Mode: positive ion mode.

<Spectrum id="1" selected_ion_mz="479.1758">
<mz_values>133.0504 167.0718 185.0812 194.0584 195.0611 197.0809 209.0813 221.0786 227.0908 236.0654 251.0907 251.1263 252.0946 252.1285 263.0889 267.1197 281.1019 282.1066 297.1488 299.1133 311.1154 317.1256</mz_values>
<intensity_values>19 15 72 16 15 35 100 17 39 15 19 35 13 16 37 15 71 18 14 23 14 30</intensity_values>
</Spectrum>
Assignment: [M+H]+ of C20H30O13; probably Kelampayoside A, COc1cc(OC2OC(COC3OCC(O)(CO)C3O)C(O)C(O)C2O)cc(OC)c1OC or a near isomer. Class: Organooxygen compounds. Elutes at 157 s.
Candidates for C20H30O13 [M+H]+, with the chance of each: Kelampayoside A, COc1cc(OC2OC(COC3OCC(O)(CO)C3O)C(O)C(O)C2O)cc(OC)c1OC 0.23; COc1cc(OC2OC(COC3OCC(O)C(O)C3O)C(O)C(O)C2O)cc(OC)c1OC 0.03; not listed 0.74
Peaks: m/z 299.1133 C14H19O7+; m/z 297.1488 C19H21O3+; m/z 281.1019 C14H17O6+; m/z 251.1263 C14H19O4+; m/z 251.0907 C13H15O5+; m/z 227.0908 C11H15O5+; m/z 209.0813 C11H13O4+; m/z 197.0809 C10H13O4+; m/z 194.0584 C10H10O4+•; m/z 185.0812 C9H13O4+; m/z 133.0504 C5H9O4+

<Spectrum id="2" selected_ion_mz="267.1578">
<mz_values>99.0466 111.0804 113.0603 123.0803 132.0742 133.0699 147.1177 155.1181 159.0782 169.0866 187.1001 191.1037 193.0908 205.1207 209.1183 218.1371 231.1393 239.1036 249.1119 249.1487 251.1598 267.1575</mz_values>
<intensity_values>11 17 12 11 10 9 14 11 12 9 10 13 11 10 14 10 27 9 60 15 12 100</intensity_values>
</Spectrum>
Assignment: Ion formula probably C15H23O4+. This scan alone may not settle the call. Elutes at 158 s.

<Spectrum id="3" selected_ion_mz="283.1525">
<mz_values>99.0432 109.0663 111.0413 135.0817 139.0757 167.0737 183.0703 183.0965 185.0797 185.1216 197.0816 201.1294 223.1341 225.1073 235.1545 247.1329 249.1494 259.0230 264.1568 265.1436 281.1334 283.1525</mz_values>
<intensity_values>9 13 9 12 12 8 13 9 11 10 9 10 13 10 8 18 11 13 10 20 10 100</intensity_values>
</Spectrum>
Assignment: Ion formula probably C15H23O5+. This scan alone may not settle the call. Elutes at 160 s.

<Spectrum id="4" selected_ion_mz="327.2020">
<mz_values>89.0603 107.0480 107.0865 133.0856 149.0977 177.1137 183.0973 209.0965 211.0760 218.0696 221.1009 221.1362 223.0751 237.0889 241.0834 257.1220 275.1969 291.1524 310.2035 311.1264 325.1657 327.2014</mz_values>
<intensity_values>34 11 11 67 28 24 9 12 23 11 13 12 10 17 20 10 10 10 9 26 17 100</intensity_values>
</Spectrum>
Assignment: [M+H]+ of C14H30O8; best candidate, uncertain: heptaethylene glycol, OCCOCCOCCOCCOCCOCCOCCO. Elutes at 162 s.

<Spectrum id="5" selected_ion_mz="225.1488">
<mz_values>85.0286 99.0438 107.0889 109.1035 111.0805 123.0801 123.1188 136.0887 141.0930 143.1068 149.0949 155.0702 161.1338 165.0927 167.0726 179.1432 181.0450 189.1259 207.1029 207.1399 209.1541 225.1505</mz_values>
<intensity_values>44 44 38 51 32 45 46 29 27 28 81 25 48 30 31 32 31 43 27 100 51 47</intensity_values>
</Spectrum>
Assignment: Ion formula C13H21O3+; adduct and structure open. This scan alone may not settle the call. Elutes at 163 s.

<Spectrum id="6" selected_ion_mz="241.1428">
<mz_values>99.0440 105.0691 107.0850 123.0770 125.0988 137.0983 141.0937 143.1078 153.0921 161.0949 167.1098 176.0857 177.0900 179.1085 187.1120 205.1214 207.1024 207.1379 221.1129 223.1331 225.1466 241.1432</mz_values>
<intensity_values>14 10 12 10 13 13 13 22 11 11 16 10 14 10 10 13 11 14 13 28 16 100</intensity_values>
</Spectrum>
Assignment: Ion formula probably C13H21O4+. Elutes at 164 s.

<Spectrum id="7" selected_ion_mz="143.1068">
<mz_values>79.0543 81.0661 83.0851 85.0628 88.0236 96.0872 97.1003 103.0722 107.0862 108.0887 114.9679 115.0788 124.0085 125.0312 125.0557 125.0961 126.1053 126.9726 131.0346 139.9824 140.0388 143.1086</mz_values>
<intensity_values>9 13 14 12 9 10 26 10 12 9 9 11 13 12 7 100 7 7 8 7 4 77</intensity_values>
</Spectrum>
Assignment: Losses from the precursor: H2O to 125.0961, 2 H2O to 107.0862, CH2O2 to 97.1003, C2H4O2 to 83.0851. Candidate ion formulas, none certain: C8H15O2+ 0.92. Top candidate: [M+H]+ of C8H14O2. Assuming C8H15O2+: fragments: 125.0961 C8H13O+, 107.0862 C8H11+, 97.1003 C7H13+, 83.0851 C6H11+, 79.0543 C6H7+. Elutes at 166 s.

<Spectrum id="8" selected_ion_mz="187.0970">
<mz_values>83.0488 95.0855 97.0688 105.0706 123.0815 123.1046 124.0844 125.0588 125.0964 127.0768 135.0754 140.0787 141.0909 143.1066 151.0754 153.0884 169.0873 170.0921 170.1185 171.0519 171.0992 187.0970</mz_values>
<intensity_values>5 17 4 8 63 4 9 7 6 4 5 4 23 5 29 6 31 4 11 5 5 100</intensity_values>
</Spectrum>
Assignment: C9H15O4+; most likely C9H14O4 as [M+H]+. No structure assigned. Elutes at 167 s.
Peaks: m/z 187.0970 C9H15O4+ (precursor); m/z 151.0754 C9H11O2+; m/z 143.1066 C8H15O2+; m/z 141.0909 C8H13O2+; m/z 125.0964 C8H13O+; m/z 125.0588 C7H9O2+; m/z 123.0815 C8H11O+; m/z 105.0706 C8H9+; m/z 95.0855 C7H11+; m/z 83.0488 C5H7O+

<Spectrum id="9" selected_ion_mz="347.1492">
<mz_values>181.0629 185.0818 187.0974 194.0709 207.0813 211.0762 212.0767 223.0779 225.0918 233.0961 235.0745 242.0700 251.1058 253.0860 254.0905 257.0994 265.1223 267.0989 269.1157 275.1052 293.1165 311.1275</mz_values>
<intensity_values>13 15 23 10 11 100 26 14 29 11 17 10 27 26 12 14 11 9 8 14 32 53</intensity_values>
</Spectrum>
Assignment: Ion formula probably C19H23O6+. Another ion of the same compound would help confirm this. Elutes at 168 s.
Peaks: m/z 311.1275 C19H19O4+; m/z 293.1165 C19H17O3+; m/z 275.1052 C19H15O2+; m/z 269.1157 C17H17O3+; m/z 265.1223 C18H17O2+; m/z 253.0860 C16H13O3+; m/z 251.1058 C17H15O2+; m/z 235.0745 C16H11O2+; m/z 233.0961 C17H13O+; m/z 225.0918 C15H13O2+; m/z 211.0762 C14H11O2+; m/z 187.0974 C9H15O4+; m/z 185.0818 C9H13O4+

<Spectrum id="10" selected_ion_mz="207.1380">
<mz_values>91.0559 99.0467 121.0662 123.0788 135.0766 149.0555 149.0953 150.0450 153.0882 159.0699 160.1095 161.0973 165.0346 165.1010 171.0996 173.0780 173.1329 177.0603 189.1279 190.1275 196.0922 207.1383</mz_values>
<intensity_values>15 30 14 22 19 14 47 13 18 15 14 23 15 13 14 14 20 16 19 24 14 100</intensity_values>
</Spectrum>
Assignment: C13H19O2+; most likely C13H18O2 as [M+H]+. No structure assigned. Much of the strong signal is not assigned to this ion. Elutes at 168 s.

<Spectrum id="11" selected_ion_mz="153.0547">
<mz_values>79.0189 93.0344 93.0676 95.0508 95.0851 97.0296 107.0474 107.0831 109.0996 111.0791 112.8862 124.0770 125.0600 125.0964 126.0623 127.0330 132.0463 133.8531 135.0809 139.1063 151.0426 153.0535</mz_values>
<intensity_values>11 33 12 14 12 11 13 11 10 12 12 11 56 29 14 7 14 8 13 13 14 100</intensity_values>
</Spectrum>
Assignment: C8H9O3+; most likely C8H8O3 as [M+H]+. No structure assigned. Elutes at 170 s.

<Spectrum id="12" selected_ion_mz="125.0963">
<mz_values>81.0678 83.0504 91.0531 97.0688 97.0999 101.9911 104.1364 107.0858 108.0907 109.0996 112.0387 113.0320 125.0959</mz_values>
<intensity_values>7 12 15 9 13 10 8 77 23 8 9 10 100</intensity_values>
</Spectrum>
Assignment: Ion formula C8H13O+; adduct and structure open. This scan alone may not settle the call. Elutes at 171 s.

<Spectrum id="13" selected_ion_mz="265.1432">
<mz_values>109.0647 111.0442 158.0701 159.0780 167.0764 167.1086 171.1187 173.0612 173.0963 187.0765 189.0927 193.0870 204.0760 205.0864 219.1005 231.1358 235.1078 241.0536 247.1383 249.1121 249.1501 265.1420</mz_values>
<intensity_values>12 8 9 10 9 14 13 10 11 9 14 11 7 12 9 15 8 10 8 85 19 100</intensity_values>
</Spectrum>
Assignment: C15H21O4+; most likely C15H20O4 as [M+H]+. No structure assigned. Elutes at 172 s.
Peaks: m/z 265.1420 C15H21O4+ (precursor); m/z 249.1121 C14H17O4+; m/z 219.1005 C13H15O3+; m/z 205.0864 C12H13O3+; m/z 193.0870 C11H13O3+; m/z 187.0765 C12H11O2+; m/z 173.0963 C12H13O+; m/z 111.0442 C6H7O2+; m/z 109.0647 C7H9O+

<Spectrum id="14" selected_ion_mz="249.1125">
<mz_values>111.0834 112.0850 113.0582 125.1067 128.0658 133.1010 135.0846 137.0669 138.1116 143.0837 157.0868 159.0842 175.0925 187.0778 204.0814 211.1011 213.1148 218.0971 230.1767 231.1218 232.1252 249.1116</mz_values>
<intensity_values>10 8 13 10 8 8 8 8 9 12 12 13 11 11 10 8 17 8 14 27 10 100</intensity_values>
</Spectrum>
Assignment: Ion formula probably C14H17O4+. This scan alone may not settle the call. Much of the strong signal is not assigned to this ion. Elutes at 172 s.

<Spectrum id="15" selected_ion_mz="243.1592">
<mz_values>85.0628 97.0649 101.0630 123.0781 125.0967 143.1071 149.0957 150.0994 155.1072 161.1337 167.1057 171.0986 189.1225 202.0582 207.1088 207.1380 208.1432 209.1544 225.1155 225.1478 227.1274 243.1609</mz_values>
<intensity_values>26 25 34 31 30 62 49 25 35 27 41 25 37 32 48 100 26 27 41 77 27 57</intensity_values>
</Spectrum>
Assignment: Ion formula probably C13H23O4+. Much of the strong signal is not assigned to this ion. Elutes at 172 s.

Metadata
Listed for the study as a whole: Homo sapiens, environmental samples
Mass spectrometer: maXis
Preparation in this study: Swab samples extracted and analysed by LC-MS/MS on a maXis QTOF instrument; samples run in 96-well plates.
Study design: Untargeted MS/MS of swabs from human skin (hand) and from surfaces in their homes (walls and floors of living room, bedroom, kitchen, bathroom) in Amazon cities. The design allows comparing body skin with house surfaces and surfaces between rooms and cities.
This injection: material: house floor surface
Study: Amazon skin and environmental samples
Keywords: Amazon, skin, environment
